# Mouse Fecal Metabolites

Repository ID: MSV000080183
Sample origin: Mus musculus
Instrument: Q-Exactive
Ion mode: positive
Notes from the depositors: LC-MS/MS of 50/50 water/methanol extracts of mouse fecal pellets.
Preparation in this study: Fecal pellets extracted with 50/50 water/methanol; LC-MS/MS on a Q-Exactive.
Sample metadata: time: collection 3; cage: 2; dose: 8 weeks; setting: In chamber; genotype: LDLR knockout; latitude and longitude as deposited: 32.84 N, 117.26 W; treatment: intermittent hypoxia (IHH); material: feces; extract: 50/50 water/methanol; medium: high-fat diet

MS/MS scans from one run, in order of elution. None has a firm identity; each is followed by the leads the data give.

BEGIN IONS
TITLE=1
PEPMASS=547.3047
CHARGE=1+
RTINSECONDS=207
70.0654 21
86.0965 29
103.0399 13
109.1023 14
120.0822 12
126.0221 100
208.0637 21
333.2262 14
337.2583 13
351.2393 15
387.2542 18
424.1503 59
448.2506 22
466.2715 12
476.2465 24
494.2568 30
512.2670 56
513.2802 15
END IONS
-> Tentative composition C26H47N2O8S+.
Assigned peaks: 512.2670 C26H42NO7S+ loss of H2O + NH3 | 494.2568 C26H40NO6S+ loss of 2 H2O + NH3 | 476.2465 C26H38NO5S+ loss of H9NO3 | 448.2506 C25H38NO4S+ loss of CH9NO4 | 387.2542 C24H35O4+ | 351.2393 C17H35O7+ | 337.2583 C17H37O6+ | 208.0637 C7H14NO4S+ | 126.0221 C2H8NO3S+ | 103.0399 C4H7O3+ | 86.0965 C5H12N+ | 70.0654 C4H8N+

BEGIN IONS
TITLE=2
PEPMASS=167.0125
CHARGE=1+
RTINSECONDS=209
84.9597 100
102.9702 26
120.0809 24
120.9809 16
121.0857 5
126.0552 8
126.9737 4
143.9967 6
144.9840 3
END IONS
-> Likely calcium adduct ion: CaC5H7N2O2+. This scan alone may not settle the call.

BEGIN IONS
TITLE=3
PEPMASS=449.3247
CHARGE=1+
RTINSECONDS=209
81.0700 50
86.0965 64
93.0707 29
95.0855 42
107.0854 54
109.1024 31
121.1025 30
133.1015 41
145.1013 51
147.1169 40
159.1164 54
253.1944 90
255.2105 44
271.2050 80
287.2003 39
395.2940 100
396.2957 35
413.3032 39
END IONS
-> Precursor loses 2 H2O to 413.3032, 3 H2O to 395.2940. Small ions: 159.1164 C12H15+, 147.1169 C11H15+, 145.1013 C11H13+, 133.1015 C10H13+, 107.0854 C8H11+, 95.0855 C7H11+, 93.0707 C7H9+, 86.0965 C5H12N+, 81.0700 C6H9+. Possible markers: 86.0965 (leucine or isoleucine immonium).

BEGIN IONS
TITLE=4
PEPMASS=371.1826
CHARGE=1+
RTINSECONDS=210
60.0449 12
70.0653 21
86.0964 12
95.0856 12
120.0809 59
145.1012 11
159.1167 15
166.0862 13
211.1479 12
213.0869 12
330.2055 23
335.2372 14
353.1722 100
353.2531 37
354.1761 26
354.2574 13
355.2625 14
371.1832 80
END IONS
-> Precursor loses H2O to 353.1722. Small ions: 159.1167 C12H15+, 145.1012 C11H13+, 120.0809 C8H10N+, 95.0856 C7H11+, 86.0964 C5H12N+, 70.0653 C4H8N+, 60.0449 C2H6NO+. Possible markers: 120.0809 (phenylalanine immonium), 70.0653 (proline immonium).

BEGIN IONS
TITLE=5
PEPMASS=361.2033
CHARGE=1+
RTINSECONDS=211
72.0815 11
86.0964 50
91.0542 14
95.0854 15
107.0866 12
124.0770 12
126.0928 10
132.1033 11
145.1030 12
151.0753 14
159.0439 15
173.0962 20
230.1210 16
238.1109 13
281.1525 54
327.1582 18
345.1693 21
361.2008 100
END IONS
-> Small ions: 95.0854 C7H11+, 91.0542 C7H7+, 86.0964 C5H12N+, 72.0815 C4H10N+. Possible markers: 91.0542 (benzyl or tropylium), 86.0964 (leucine or isoleucine immonium).

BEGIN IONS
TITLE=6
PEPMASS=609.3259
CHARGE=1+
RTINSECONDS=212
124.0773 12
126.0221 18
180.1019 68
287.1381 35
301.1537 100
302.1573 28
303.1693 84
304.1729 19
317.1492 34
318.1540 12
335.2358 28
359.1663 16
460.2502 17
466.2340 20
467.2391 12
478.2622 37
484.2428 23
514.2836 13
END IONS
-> Likely formula C33H44N4O7 ([M+H]+, ion C33H45N4O7+). This scan alone may not settle the call.
Assigned peaks: 514.2836 C32H38N2O4+• | 484.2428 C26H34N3O6+ | 478.2622 C32H34N2O2+• | 467.2391 C26H33N3O5+• | 466.2340 C26H32N3O5+ | 460.2502 C29H34NO4+ | 359.1663 C24H23O3+ | 317.1492 C17H21N2O4+ | 303.1693 C17H23N2O3+ | 301.1537 C17H21N2O3+ | 287.1381 C16H19N2O3+ | 180.1019 C10H14NO2+

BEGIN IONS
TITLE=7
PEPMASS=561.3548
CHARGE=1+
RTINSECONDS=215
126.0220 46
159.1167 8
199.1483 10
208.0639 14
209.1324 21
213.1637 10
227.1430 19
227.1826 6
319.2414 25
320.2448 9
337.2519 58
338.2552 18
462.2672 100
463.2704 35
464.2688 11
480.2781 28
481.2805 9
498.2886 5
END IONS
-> Likely formula C28H49NO7S ([M+NH4]+, ion C28H53N2O7S+).
Assigned peaks: 498.2886 C26H44NO6S+ loss of C2H9NO | 480.2781 C26H42NO5S+ loss of C2H11NO2 | 462.2672 C26H40NO4S+ loss of C2H13NO3 | 337.2519 C16H37N2O3S+ | 319.2414 C16H35N2O2S+ | 227.1826 C14H27S+ | 227.1430 C16H19O+ | 213.1637 C16H21+ | 208.0639 C7H14NO4S+ | 199.1483 C15H19+ | 159.1167 C12H15+ | 126.0220 C2H8NO3S+

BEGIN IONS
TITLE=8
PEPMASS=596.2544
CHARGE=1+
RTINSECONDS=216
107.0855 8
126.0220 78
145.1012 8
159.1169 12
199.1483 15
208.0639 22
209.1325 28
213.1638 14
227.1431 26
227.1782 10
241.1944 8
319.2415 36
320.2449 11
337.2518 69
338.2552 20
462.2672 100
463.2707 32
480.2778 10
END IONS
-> Tentatively 3-Sulfocholyltaurine, CC(CCC(=O)NCCS(=O)(=O)O)C1CCC2C3C(O)CC4CC(OS(=O)(=O)O)CCC4(C)C3CC(O)C12C or a related isomer (C26H45NO10S2, [M+H]+). Likely class: Steroids and steroid derivatives.
Ranked candidates for C26H45NO10S2 [M+H]+: 40% 3-Sulfocholyltaurine, CC(CCC(=O)NCCS(=O)(=O)O)C1CCC2C3C(O)CC4CC(OS(=O)(=O)O)CCC4(C)C3CC(O)C12C | 13% CC(CCC(=O)NCCS(=O)(=O)O)C1CCC2C3C(OS(=O)(=O)O)CC4CC(O)CCC4(C)C3CC(O)C12C | 6% CC(CCC(=O)NCCS(=O)(=O)O)C1CCC2C3C(OS(=O)(=O)O)C(O)C4CC(O)CCC4(C)C3CCC12C | 41% none of these
Assigned peaks: 480.2778 C22H42NO10+ | 337.2518 C24H33O+ | 319.2415 C24H31+ | 241.1944 C18H25+ | 227.1782 C17H23+ | 227.1431 C16H19O+ | 213.1638 C16H21+ | 209.1325 C16H17+ | 208.0639 C7H14NO4S+ | 199.1483 C15H19+ | 159.1169 C12H15+ | 145.1012 C11H13+ | 126.0220 C2H8NO3S+ | 107.0855 C8H11+

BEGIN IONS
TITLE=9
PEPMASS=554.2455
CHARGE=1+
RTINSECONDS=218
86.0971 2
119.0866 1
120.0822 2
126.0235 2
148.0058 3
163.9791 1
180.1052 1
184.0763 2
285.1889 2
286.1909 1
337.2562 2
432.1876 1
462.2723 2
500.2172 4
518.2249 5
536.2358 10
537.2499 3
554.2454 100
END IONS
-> Tentative composition C30H34F2N3O5+.
Assigned peaks: 554.2454 precursor | 536.2358 C30H32F2N3O4+ loss of H2O | 518.2249 C30H30F2N3O3+ loss of 2 H2O | 500.2172 C30H28F2N3O2+ loss of 3 H2O | 163.9791 C4F2NO4+ | 148.0058 CH4F2NO5+ | 120.0822 C5H11FNO+ | 119.0866 C6H12FO+ | 86.0971 C5H12N+

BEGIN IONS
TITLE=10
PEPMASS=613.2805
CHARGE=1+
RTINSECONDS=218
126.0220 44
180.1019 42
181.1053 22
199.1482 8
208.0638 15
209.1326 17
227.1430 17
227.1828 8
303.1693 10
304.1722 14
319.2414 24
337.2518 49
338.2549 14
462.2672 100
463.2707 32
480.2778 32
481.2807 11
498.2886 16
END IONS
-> Tentatively 3-Sulfocholyltaurine, CC(CCC(=O)NCCS(=O)(=O)O)C1CCC2C3C(O)CC4CC(OS(=O)(=O)O)CCC4(C)C3CC(O)C12C or a related isomer (C26H45NO10S2, [M+NH4]+). Likely class: Steroids and steroid derivatives.
Ranked candidates for C26H45NO10S2 [M+NH4]+: 13% 3-Sulfocholyltaurine, CC(CCC(=O)NCCS(=O)(=O)O)C1CCC2C3C(O)CC4CC(OS(=O)(=O)O)CCC4(C)C3CC(O)C12C | 6% CC(CCC(=O)NCCS(=O)(=O)O)C1CCC2C3C(OS(=O)(=O)O)CC4CC(O)CCC4(C)C3CC(O)C12C | 4% CC(CCC(=O)NCCS(=O)(=O)O)C1CCC2C3C(OS(=O)(=O)O)C(O)C4CC(O)CCC4(C)C3CCC12C | 77% none of these
Assigned peaks: 480.2778 C22H42NO10+ | 304.1722 C18H26NOS+ | 303.1693 C17H23N2O3+ | 227.1828 C14H27S+ | 227.1430 C16H19O+ | 208.0638 C7H14NO4S+ | 199.1482 C15H19+ | 181.1053 C11H17S+ | 180.1019 C10H14NO2+ | 126.0220 C2H8NO3S+

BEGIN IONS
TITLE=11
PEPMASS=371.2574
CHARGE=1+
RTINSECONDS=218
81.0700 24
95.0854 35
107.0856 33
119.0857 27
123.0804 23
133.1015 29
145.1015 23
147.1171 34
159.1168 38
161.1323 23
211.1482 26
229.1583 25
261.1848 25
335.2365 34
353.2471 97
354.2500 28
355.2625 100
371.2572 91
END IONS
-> The ion is C24H35O3+. Likely class: Steroids and steroid derivatives.
Assigned peaks: 371.2572 precursor | 353.2471 C24H33O2+ loss of H2O | 335.2365 C24H31O+ loss of 2 H2O | 261.1848 C17H25O2+ | 229.1583 C16H21O+ | 211.1482 C16H19+ | 161.1323 C12H17+ | 159.1168 C12H15+ | 147.1171 C11H15+ | 145.1015 C11H13+ | 133.1015 C10H13+ | 123.0804 C8H11O+ | 119.0857 C9H11+ | 107.0856 C8H11+ | 95.0854 C7H11+ | 81.0700 C6H9+

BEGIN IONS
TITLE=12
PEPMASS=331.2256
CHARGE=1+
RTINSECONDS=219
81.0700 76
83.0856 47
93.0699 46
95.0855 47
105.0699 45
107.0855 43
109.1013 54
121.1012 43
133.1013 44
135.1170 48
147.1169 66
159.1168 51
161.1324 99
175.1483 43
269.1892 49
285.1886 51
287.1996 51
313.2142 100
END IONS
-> Formula candidates: C16H32ClN4O+ (score 0.09, explains 95%). Precursor loses H2O to 313.2142. Small ions: 161.1324 C12H17+, 159.1168 C12H15+, 147.1169 C11H15+, 135.1170 C10H15+, 133.1013 C10H13+, 121.1012 C9H13+, 109.1013 C8H13+, 107.0855 C8H11+, 105.0699 C8H9+, 95.0855 C7H11+, 93.0699 C7H9+, 83.0856 C6H11+, 81.0700 C6H9+.

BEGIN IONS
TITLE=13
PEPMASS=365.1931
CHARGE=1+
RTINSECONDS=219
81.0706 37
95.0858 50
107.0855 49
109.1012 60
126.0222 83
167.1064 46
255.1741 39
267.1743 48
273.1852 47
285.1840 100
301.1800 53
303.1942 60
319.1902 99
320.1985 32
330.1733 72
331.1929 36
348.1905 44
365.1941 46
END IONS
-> Small ions: 109.1012 C8H13+, 107.0855 C8H11+, 95.0858 C7H11+, 81.0706 C6H9+.

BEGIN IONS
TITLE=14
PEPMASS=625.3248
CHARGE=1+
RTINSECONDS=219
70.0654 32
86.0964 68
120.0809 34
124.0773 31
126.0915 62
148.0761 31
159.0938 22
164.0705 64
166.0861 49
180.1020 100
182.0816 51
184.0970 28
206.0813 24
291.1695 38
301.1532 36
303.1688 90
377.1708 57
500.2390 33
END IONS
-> Likely formula C33H44N4O8 ([M+H]+, ion C33H45N4O8+). Likely class: Tetrapyrroles and derivatives. This scan alone may not settle the call.
Assigned peaks: 500.2390 C26H34N3O7+ | 377.1708 C19H25N2O6+ | 303.1688 C17H23N2O3+ | 301.1532 C17H21N2O3+ | 291.1695 C16H23N2O3+ | 206.0813 C11H12NO3+ | 184.0970 C9H14NO3+ | 182.0816 C9H12NO3+ | 180.1020 C10H14NO2+ | 166.0861 C9H12NO2+ | 164.0705 C9H10NO2+ | 148.0761 C9H10NO+ | 126.0915 C7H12NO+ | 120.0809 C8H10N+ | 86.0964 C5H12N+ | 70.0654 C4H8N+

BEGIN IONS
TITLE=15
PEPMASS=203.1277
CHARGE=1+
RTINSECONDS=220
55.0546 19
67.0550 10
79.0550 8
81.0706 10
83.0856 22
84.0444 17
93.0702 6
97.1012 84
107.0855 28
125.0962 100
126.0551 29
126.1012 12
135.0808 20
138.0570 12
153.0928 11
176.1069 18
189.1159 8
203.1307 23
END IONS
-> Tentatively COC(=O)CCCCCCCC(=O)O (C10H18O4, [M+H]+).
Ranked candidates for C10H18O4 [M+H]+: 63% COC(=O)CCCCCCCC(=O)O | 9% Sebacic acid, O=C(O)CCCCCCCCC(=O)O | 28% none of these
Assigned peaks: 135.0808 C9H11O+ loss of CH8O3 | 125.0962 C8H13O+ loss of C2H6O3 | 107.0855 C8H11+ loss of C2H8O4 | 97.1012 C7H13+ | 93.0702 C7H9+ | 83.0856 C6H11+ | 81.0706 C6H9+ | 79.0550 C6H7+ | 67.0550 C5H7+ | 55.0546 C4H7+

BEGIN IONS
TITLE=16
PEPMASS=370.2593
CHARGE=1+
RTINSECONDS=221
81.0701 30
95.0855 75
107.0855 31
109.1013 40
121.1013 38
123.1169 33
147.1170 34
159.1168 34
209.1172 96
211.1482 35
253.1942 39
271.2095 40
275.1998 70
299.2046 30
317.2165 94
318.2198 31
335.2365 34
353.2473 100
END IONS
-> Likely formula C20H32O5 ([M+NH4]+, ion C20H36NO5+).
Assigned peaks: 275.1998 C18H27O2+ loss of C2H9NO3 | 253.1942 C19H25+ | 209.1172 C12H17O3+ | 159.1168 C12H15+ | 147.1170 C11H15+ | 123.1169 C9H15+ | 121.1013 C9H13+ | 109.1013 C8H13+ | 107.0855 C8H11+ | 95.0855 C7H11+ | 81.0701 C6H9+

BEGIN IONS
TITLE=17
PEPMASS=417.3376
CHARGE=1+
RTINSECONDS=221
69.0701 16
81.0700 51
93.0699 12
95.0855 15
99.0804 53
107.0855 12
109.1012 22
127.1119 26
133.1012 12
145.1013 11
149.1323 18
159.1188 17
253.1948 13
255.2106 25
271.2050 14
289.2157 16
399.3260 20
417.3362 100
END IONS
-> Precursor loses H2O to 399.3260. Small ions: 149.1323 C11H17+, 145.1013 C11H13+, 133.1012 C10H13+, 127.1119 C8H15O+, 109.1012 C8H13+, 107.0855 C8H11+, 95.0855 C7H11+, 93.0699 C7H9+, 81.0700 C6H9+, 69.0701 C5H9+.

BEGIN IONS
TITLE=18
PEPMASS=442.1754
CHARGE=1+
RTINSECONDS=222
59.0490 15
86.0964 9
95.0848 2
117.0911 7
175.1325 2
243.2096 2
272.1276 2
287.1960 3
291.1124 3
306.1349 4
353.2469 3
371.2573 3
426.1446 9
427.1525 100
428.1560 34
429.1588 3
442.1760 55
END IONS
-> Small ions: 86.0964 C5H12N+, 59.0490 C3H7O+.

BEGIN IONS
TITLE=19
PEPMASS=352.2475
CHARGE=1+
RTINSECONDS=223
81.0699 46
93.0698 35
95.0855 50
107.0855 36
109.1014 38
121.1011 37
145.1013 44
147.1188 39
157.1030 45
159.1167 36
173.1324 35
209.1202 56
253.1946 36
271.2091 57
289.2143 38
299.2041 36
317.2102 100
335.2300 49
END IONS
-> Likely formula C20H30O4 ([M+NH4]+, ion C20H34NO4+).

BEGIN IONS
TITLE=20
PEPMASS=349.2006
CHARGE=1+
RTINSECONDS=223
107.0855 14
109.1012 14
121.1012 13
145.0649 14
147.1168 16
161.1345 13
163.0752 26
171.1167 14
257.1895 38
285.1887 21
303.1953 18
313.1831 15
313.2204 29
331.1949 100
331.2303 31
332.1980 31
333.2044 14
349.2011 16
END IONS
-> Likely formula C20H28O5 ([M+H]+, ion C20H29O5+).

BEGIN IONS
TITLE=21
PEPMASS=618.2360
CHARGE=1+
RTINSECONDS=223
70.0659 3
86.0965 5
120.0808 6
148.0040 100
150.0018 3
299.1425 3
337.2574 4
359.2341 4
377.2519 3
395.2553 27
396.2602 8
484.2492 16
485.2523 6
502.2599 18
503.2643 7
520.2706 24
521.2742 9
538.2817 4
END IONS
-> Tentatively 3-Sulfocholyltaurine, CC(CCC(=O)NCCS(=O)(=O)O)C1CCC2C3C(O)CC4CC(OS(=O)(=O)O)CCC4(C)C3CC(O)C12C or a related isomer (C26H45NO10S2, [M+Na]+). Likely class: Steroids and steroid derivatives.
Ranked candidates for C26H45NO10S2 [M+Na]+: 14% 3-Sulfocholyltaurine, CC(CCC(=O)NCCS(=O)(=O)O)C1CCC2C3C(O)CC4CC(OS(=O)(=O)O)CCC4(C)C3CC(O)C12C | 9% CC(CCC(=O)NCCS(=O)(=O)O)C1CCC2C3C(OS(=O)(=O)O)CC4CC(O)CCC4(C)C3CC(O)C12C | 7% CC(CCC(=O)NCCS(=O)(=O)O)C1CCC2C3C(OS(=O)(=O)O)C(O)C4CC(O)CCC4(C)C3CCC12C | 70% none of these
Assigned peaks: 538.2817 C26H45NNaO7S+ loss of SO3 | 520.2706 C26H43NNaO6S+ loss of H2O4S | 120.0808 C8H10N+ | 86.0965 C5H12N+

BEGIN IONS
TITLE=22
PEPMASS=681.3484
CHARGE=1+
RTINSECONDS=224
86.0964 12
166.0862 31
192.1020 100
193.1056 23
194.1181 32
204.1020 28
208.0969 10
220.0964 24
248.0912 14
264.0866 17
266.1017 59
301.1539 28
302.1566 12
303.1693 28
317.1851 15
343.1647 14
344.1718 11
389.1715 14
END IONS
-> Small ions: 86.0964 C5H12N+.

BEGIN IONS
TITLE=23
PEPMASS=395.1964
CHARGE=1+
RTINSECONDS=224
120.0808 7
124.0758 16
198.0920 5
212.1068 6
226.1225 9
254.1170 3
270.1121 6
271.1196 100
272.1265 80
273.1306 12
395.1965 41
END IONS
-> Tentative composition C23H27N2O4+.
Assigned peaks: 395.1965 precursor | 271.1196 C16H17NO3+• | 270.1121 C16H16NO3+ | 226.1225 C15H16NO+ | 212.1068 C14H14NO+ | 198.0920 C13H12NO+ | 124.0758 C7H10NO+ | 120.0808 C8H10N+

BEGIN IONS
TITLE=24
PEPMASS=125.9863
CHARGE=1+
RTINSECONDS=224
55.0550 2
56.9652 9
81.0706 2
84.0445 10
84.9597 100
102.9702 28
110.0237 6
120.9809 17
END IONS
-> Likely calcium adduct ion: CaC3H4NO2+.

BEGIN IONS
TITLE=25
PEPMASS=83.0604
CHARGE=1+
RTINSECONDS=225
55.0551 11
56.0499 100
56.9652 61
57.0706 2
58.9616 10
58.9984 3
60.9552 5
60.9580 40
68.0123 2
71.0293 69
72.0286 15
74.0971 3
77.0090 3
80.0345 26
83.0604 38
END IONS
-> The ion is C4H7N2+. This scan alone may not settle the call. Much of the strong signal is not assigned to this ion.
